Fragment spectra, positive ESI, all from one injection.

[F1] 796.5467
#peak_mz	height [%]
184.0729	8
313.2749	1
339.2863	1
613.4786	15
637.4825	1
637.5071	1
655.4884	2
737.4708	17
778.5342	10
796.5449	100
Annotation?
Tentatively the lipid PC 34:2;O (C42H80NO9P, [M+Na]+). Another ion of the same compound would help confirm this. Confidence 0.67. Observed at 4.9 min.
Peak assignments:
m/z 796.5449 precursor
m/z 778.5342 C42H78NNaO8P+ loss of H2O
m/z 737.4708 C39H71NaO9P+ loss of C3H9N

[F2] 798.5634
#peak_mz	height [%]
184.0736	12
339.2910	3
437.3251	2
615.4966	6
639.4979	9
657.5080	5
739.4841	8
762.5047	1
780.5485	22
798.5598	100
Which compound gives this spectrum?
Tentative composition C42H82NNaO9P+. Another ion of the same compound would help confirm this. Confidence 0.84. Observed at 4.9 min.
Peak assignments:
m/z 798.5598 precursor
m/z 780.5485 C42H80NNaO8P+ loss of H2O
m/z 339.2910 C21H39O3+

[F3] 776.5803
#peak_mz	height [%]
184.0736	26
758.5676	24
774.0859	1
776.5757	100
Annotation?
Tentative composition C42H83NO9P+. Confidence 0.90. Observed at 4.9 min.
Peak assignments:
m/z 776.5757 precursor
m/z 758.5676 C42H81NO8P+ loss of H2O
m/z 184.0736 C5H15NO4P+

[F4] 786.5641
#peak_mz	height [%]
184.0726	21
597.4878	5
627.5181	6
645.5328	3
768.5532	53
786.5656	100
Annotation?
Tentative composition C43H81NO9P+. Observed at 4.9 min.
Peak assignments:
m/z 786.5656 precursor
m/z 768.5532 C43H79NO8P+ loss of H2O
m/z 597.4878 C32H70O7P+
m/z 184.0726 C5H15NO4P+

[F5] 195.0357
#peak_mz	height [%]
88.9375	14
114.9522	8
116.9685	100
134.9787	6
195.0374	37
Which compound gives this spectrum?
Reads as inorganic or metal-containing ion. Confidence 0.80. Observed at 5.1 min.

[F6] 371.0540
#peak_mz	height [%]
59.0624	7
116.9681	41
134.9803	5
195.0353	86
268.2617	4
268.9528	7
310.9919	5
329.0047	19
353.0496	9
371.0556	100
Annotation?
Reads as metal adduct ion. Confidence 0.78. Observed at 5.1 min.

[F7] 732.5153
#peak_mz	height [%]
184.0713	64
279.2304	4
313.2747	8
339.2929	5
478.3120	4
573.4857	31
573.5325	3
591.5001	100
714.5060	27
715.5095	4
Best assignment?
Tentative composition C39H75NO9P+. Confidence 0.88. Observed at 5.2 min.
Peak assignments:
m/z 714.5060 C39H73NO8P+ loss of H2O
m/z 591.5001 C37H67O5+
m/z 573.4857 C37H65O4+
m/z 313.2747 C19H37O3+

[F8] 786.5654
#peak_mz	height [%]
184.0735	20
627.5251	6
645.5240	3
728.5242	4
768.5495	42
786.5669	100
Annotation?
Tentative composition C43H81NO9P+. A better scan would help confirm this. Observed at 5.2 min.

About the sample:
Organism or sample type: Homo sapiens
Material: cultured liver cells
Strain: Huh-7
Method: positive mode QTOF
Data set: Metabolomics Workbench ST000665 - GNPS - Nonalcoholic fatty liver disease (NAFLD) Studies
Tags: Metabolomics Workbench, ST000665, MS analysis
Accession: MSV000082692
